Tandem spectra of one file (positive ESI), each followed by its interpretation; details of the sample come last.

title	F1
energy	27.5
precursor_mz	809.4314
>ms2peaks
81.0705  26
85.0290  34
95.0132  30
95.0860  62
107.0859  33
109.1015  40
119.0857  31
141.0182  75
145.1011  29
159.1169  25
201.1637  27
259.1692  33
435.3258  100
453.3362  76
C42H65O15+; most likely C42H64O15 as [M+H]+. No structure assigned.
Chance of each structure for C42H64O15 [M+H]+: CC12CC(OC1=O)C1(C)CCC3(C)C(=CCC4C5(C)CCC(OC6OC(C(=O)O)C(O)C(O)C6OC6OC(CO)C(O)C(O)C6O)C(C)(CO)C5CCC43C)C1C2 (0.23); something else (0.77)
Annotated peaks: 81.0705: C6H9+; 85.0290: C4H5O2+; 95.0132: C5H3O2+; 95.0860: C7H11+; 107.0859: C8H11+; 109.1015: C8H13+; 119.0857: C9H11+; 141.0182: C6H5O4+; 145.1011: C11H13+; 159.1169: C12H15+; 201.1637: C15H21+; 259.1692: C17H23O2+; 435.3258: C30H43O2+; 453.3362: C30H45O3+

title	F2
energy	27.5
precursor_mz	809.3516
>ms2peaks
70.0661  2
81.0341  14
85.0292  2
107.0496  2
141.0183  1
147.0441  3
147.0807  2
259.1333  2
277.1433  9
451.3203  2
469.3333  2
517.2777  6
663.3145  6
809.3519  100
By mass alone: 141.0183 C6H5O4+, 107.0496 C7H7O+, 81.0341 C5H5O+. No confident formula. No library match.

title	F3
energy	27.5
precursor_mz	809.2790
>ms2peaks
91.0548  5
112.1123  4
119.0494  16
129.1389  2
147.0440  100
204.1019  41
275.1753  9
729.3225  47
Neutral losses: SO3 to 729.3225. By mass alone: 91.0548 C7H7+. No confident formula. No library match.

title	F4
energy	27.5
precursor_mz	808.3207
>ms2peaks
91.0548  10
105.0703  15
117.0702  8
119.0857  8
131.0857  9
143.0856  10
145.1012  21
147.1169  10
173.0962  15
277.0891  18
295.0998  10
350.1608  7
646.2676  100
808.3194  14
By mass alone: 147.1169 C11H15+, 145.1012 C11H13+, 143.0856 C11H11+, 131.0857 C10H11+, 119.0857 C9H11+, 117.0702 C9H9+, 105.0703 C8H9+, 91.0548 C7H7+. No confident formula. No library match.

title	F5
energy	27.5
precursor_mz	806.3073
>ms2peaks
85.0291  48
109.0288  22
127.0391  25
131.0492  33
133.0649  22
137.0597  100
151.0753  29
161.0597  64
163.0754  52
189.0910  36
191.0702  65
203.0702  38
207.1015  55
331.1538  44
Tentative composition C35H52NO20+.
Annotated peaks: 85.0291: C4H5O2+; 109.0288: C6H5O2+; 127.0391: C6H7O3+; 131.0492: C9H7O+; 133.0649: C9H9O+; 137.0597: C8H9O2+; 151.0753: C9H11O2+; 161.0597: C10H9O2+; 163.0754: C10H11O2+; 189.0910: C12H13O2+; 191.0702: C11H11O3+; 203.0702: C12H11O3+; 207.1015: C12H15O3+; 331.1538: C19H23O5+

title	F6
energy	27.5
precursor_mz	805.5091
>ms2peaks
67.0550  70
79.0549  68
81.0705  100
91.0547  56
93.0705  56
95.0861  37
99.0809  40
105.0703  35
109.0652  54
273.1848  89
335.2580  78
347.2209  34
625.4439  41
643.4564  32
Tentative composition C45H73O12+.
Annotated peaks: 67.0550: C5H7+; 79.0549: C6H7+; 81.0705: C6H9+; 91.0547: C7H7+; 93.0705: C7H9+; 95.0861: C7H11+; 99.0809: C6H11O+; 105.0703: C8H9+; 109.0652: C7H9O+; 273.1848: C18H25O2+; 335.2580: C21H35O3+; 643.4564: C39H63O7+

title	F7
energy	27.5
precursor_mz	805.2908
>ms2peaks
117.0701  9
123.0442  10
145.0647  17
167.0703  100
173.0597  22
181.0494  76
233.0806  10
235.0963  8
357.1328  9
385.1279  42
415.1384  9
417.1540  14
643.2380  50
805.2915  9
C39H49O18+; most likely C39H48O18 as [M+H]+. No structure assigned. Class: Lignan glycosides.
Annotated peaks: 117.0701: C9H9+; 123.0442: C7H7O2+; 145.0647: C10H9O+; 167.0703: C9H11O3+; 173.0597: C11H9O2+; 181.0494: C9H9O4+; 233.0806: C13H13O4+; 235.0963: C13H15O4+; 385.1279: C21H21O7+; 643.2380: C33H39O13+; 805.2915: precursor

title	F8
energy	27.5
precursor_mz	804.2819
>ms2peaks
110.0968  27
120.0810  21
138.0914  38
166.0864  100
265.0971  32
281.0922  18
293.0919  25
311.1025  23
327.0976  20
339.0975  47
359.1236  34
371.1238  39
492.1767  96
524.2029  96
By mass alone: 138.0914 C8H12NO+, 120.0810 C8H10N+, 110.0968 C7H12N+. Commonly read as 120.0810 (phenylalanine immonium), though other structures fit. No confident formula. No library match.

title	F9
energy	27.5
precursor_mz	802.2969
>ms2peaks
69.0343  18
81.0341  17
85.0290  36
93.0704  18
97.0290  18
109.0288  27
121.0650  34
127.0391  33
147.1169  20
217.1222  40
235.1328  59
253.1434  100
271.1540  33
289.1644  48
Tentative composition C32H52NO22+.
Annotated peaks: 69.0343: C4H5O+; 81.0341: C5H5O+; 85.0290: C4H5O2+; 93.0704: C7H9+; 97.0290: C5H5O2+; 109.0288: C6H5O2+; 121.0650: C8H9O+; 127.0391: C6H7O3+; 147.1169: C11H15+; 217.1222: C14H17O2+; 235.1328: C14H19O3+; 253.1434: C14H21O4+; 271.1540: C14H23O5+; 289.1644: C14H25O6+

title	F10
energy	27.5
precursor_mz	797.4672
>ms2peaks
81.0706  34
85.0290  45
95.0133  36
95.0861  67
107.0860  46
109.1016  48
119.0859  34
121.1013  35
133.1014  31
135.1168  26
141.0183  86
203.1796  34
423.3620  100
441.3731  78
Tentatively Soyasaponin III, CC1(C)CC(O)C2(C)CCC3(C)C(=CCC4C5(C)CCC(OC6OC(C(=O)O)C(O)C(O)C6OC6OC(CO)C(O)C(O)C6O)C(C)(CO)C5CCC43C)C2C1 or a related isomer (C42H68O14, [M+H]+).
Chance of each structure for C42H68O14 [M+H]+: Soyasaponin III, CC1(C)CC(O)C2(C)CCC3(C)C(=CCC4C5(C)CCC(OC6OC(C(=O)O)C(O)C(O)C6OC6OC(CO)C(O)C(O)C6O)C(C)(CO)C5CCC43C)C2C1 (0.29); something else (0.71)
Annotated peaks: 81.0706: C6H9+; 85.0290: C4H5O2+; 95.0133: C5H3O2+; 95.0861: C7H11+; 107.0860: C8H11+; 109.1016: C8H13+; 119.0859: C9H11+; 121.1013: C9H13+; 133.1014: C10H13+; 135.1168: C10H15+; 141.0183: C6H5O4+; 203.1796: C15H23+; 423.3620: C30H47O+; 441.3731: C30H49O2+

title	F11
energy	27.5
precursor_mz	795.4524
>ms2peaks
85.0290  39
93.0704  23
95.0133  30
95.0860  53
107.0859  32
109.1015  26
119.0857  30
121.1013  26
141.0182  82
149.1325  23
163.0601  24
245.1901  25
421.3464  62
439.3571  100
C42H67O14+; most likely C42H66O14 as [M+H]+. No structure assigned. Class: Prenol lipids.
Chance of each structure for C42H66O14 [M+H]+: CC1(C)CC(=O)C2(C)CCC3(C)C(=CCC4C5(C)CCC(OC6OC(C(=O)O)C(O)C(O)C6OC6OC(CO)C(O)C(O)C6O)C(C)(CO)C5CCC43C)C2C1 (0.14); something else (0.86)
Annotated peaks: 85.0290: C4H5O2+; 93.0704: C7H9+; 95.0133: C5H3O2+; 95.0860: C7H11+; 107.0859: C8H11+; 109.1015: C8H13+; 119.0857: C9H11+; 121.1013: C9H13+; 141.0182: C6H5O4+; 149.1325: C11H17+; 163.0601: C6H11O5+; 245.1901: C17H25O+; 421.3464: C30H45O+; 439.3571: C30H47O2+

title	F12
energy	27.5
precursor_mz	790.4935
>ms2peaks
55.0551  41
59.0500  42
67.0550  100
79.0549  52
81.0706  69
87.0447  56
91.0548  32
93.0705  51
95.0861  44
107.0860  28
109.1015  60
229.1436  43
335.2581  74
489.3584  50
By mass alone: 109.1015 C8H13+, 107.0860 C8H11+, 95.0861 C7H11+, 93.0705 C7H9+, 91.0548 C7H7+, 87.0447 C4H7O2+, 79.0549 C6H7+. Commonly read as 91.0548 (benzyl or tropylium), though other structures fit. No confident formula. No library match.

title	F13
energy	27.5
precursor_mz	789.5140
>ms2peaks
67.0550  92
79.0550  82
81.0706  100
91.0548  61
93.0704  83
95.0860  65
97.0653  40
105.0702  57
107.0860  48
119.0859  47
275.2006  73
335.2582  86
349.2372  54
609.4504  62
By mass alone: 119.0859 C9H11+, 107.0860 C8H11+, 105.0702 C8H9+, 97.0653 C6H9O+, 95.0860 C7H11+, 93.0704 C7H9+, 91.0548 C7H7+. Commonly read as 91.0548 (benzyl or tropylium), though other structures fit. No confident formula. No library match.

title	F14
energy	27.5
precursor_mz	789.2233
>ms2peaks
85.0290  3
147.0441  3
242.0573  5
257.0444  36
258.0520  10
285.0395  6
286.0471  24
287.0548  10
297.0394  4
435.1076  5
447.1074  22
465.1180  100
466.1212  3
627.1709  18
Tentative composition C37H41O19+.
Annotated peaks: 257.0444: C14H9O5+; 285.0395: C15H9O6+; 286.0471: C15H10O6+•; 287.0548: C15H11O6+; 435.1076: C24H19O8+; 447.1074: C25H19O8+; 465.1180: C25H21O9+; 627.1709: C31H31O14+

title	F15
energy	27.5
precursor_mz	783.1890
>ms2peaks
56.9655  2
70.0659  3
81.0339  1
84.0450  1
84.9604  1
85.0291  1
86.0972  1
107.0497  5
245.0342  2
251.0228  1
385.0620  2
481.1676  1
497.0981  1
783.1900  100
By mass alone: 107.0497 C7H7O+, 84.0450 C4H6NO+, 81.0339 C5H5O+. No confident formula. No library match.

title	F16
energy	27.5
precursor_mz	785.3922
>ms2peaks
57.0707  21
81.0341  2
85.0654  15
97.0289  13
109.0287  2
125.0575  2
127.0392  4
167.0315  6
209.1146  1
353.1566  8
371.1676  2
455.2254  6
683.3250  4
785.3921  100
Tentatively CC(C)CC(=O)OCC1OC(CO)(OC2OC(CO)C(OC(=O)CC(C)C)C(O)C2OC(=O)CC(C)C)C(OC(=O)CC(C)C)C1OC(=O)CC(C)C or a related isomer (C37H62O16, [M+Na]+). Class: Saccharolipids.
Annotated peaks: 57.0707: C4H9+; 81.0341: C5H5O+; 85.0654: C5H9O+; 97.0289: C5H5O2+; 109.0287: C6H5O2+; 125.0575: C5H10NaO2+; 127.0392: C6H7O3+; 167.0315: C6H8NaO4+; 209.1146: C10H18NaO3+; 371.1676: C16H28NaO8+; 455.2254: C21H36NaO9+; 683.3250: C32H52NaO14+; 785.3921: precursor

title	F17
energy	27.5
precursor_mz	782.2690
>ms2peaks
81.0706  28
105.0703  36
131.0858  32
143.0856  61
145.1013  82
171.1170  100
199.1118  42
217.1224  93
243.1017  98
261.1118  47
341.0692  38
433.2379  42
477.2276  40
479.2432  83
Tentative composition C36H48NO16S+.
Annotated peaks: 81.0706: C6H9+; 105.0703: C8H9+; 131.0858: C10H11+; 143.0856: C11H11+; 145.1013: C11H13+; 171.1170: C13H15+; 199.1118: C14H15O+; 217.1224: C14H17O2+; 243.1017: C15H15O3+; 261.1118: C15H17O4+; 341.0692: C15H17O7S+; 433.2379: C28H33O4+; 477.2276: C29H33O6+; 479.2432: C29H35O6+

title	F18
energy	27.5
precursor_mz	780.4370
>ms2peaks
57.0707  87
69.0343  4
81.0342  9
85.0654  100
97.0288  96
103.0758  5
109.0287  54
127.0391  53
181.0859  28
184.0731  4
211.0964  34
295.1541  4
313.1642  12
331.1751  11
Tentatively CC(C)CC(=O)OCC1OC(CO)(OC2OC(CO)C(OC(=O)CC(C)C)C(O)C2OC(=O)CC(C)C)C(OC(=O)CC(C)C)C1OC(=O)CC(C)C or a related isomer (C37H62O16, [M+NH4]+). Class: Saccharolipids.
Annotated peaks: 57.0707: C4H9+; 69.0343: C4H5O+; 81.0342: C5H5O+; 85.0654: C5H9O+; 97.0288: C5H5O2+; 103.0758: C5H11O2+; 109.0287: C6H5O2+; 127.0391: C6H7O3+; 181.0859: C10H13O3+; 211.0964: C11H15O4+; 295.1541: C16H23O5+; 331.1751: C16H27O7+

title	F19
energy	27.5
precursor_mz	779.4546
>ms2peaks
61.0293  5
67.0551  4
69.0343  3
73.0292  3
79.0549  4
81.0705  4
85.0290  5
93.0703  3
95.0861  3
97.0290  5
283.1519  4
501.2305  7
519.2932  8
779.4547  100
C40H68NaO13+; most likely C40H68O13 as [M+Na]+. No structure assigned.
Annotated peaks: 61.0293: C2H5O2+; 67.0551: C5H7+; 69.0343: C4H5O+; 73.0292: C3H5O2+; 79.0549: C6H7+; 81.0705: C6H9+; 85.0290: C4H5O2+; 93.0703: C7H9+; 95.0861: C7H11+; 97.0290: C5H5O2+; 283.1519: C13H24NaO5+; 501.2305: C22H38NaO11+; 519.2932: C27H44NaO8+; 779.4547: precursor

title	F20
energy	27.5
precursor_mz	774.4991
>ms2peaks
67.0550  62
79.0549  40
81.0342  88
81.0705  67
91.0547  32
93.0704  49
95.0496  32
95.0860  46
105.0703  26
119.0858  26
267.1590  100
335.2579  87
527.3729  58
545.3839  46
By mass alone: 119.0858 C9H11+, 105.0703 C8H9+, 95.0860 C7H11+, 95.0496 C6H7O+, 93.0704 C7H9+, 91.0547 C7H7+, 81.0705 C6H9+, 81.0342 C5H5O+. Commonly read as 91.0547 (benzyl or tropylium), though other structures fit. No confident formula. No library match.

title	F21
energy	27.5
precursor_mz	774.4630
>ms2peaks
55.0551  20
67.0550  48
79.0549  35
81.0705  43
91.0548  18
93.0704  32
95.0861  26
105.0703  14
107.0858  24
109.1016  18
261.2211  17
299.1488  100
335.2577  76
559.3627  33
By mass alone: 109.1016 C8H13+, 107.0858 C8H11+, 105.0703 C8H9+, 95.0861 C7H11+, 93.0704 C7H9+, 91.0548 C7H7+, 81.0705 C6H9+, 79.0549 C6H7+. Commonly read as 91.0548 (benzyl or tropylium), though other structures fit. No confident formula. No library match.

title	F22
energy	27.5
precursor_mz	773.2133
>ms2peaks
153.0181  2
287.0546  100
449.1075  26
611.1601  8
The ion is C33H41O21+.

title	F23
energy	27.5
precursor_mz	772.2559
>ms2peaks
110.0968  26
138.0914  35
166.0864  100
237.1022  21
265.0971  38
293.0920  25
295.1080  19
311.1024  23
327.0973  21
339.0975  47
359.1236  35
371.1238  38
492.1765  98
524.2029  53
By mass alone: 138.0914 C8H12NO+, 110.0968 C7H12N+. No confident formula. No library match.

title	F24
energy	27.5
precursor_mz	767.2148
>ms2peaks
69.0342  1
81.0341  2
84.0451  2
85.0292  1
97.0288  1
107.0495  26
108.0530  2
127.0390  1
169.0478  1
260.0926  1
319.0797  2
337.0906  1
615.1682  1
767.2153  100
By mass alone: 107.0495 C7H7O+, 84.0451 C4H6NO+, 81.0341 C5H5O+. No confident formula. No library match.

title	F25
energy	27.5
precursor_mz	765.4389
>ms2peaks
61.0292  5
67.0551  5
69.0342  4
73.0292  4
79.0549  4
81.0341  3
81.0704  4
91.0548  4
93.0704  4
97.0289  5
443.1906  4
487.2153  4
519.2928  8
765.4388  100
C39H66NaO13+; most likely C39H66O13 as [M+Na]+. No structure assigned.
Annotated peaks: 61.0292: C2H5O2+; 67.0551: C5H7+; 69.0342: C4H5O+; 73.0292: C3H5O2+; 79.0549: C6H7+; 81.0341: C5H5O+; 81.0704: C6H9+; 91.0548: C7H7+; 93.0704: C7H9+; 97.0289: C5H5O2+; 443.1906: C19H32NaO10+; 487.2153: C21H36NaO11+; 519.2928: C27H44NaO8+; 765.4388: precursor

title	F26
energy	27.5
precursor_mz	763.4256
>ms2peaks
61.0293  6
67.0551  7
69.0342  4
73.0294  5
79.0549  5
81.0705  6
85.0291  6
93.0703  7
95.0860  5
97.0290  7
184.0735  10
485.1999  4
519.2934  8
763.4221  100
By mass alone: 97.0290 C5H5O2+, 95.0860 C7H11+, 93.0703 C7H9+, 85.0291 C4H5O2+, 81.0705 C6H9+. No confident formula. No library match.

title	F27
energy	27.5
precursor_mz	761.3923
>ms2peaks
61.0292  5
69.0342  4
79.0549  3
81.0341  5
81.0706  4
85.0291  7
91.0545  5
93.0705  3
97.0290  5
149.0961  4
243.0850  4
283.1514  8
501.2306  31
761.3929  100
C35H62NaO16+; most likely C35H62O16 as [M+Na]+. No structure assigned.
Annotated peaks: 61.0292: C2H5O2+; 69.0342: C4H5O+; 79.0549: C6H7+; 81.0341: C5H5O+; 81.0706: C6H9+; 85.0291: C4H5O2+; 91.0545: C7H7+; 93.0705: C7H9+; 97.0290: C5H5O2+; 149.0961: C10H13O+; 243.0850: C9H16NaO6+; 283.1514: C13H24NaO5+; 501.2306: C22H38NaO11+; 761.3929: precursor

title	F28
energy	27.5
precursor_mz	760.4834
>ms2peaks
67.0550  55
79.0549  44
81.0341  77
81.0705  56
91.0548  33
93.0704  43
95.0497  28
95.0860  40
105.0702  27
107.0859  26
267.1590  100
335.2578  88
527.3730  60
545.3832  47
By mass alone: 107.0859 C8H11+, 105.0702 C8H9+, 95.0860 C7H11+, 95.0497 C6H7O+, 93.0704 C7H9+, 91.0548 C7H7+, 81.0705 C6H9+, 81.0341 C5H5O+, 79.0549 C6H7+. Commonly read as 91.0548 (benzyl or tropylium), though other structures fit. No confident formula. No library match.

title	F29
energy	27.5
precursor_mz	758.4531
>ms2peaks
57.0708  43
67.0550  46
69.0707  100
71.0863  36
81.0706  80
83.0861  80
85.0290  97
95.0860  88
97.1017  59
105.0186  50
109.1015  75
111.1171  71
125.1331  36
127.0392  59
By mass alone: 127.0392 C6H7O3+, 125.1331 C9H17+, 111.1171 C8H15+, 109.1015 C8H13+, 105.0186 C3H5O4+, 97.1017 C7H13+, 95.0860 C7H11+, 85.0290 C4H5O2+, 83.0861 C6H11+. No confident formula. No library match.

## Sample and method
Organism listed for the study: Taraxacum mongolicum
Acquired on: Q Exactive
Data set: Reference metabolome of Taraxacum mongolicum, several tissues, redundant spectra removed
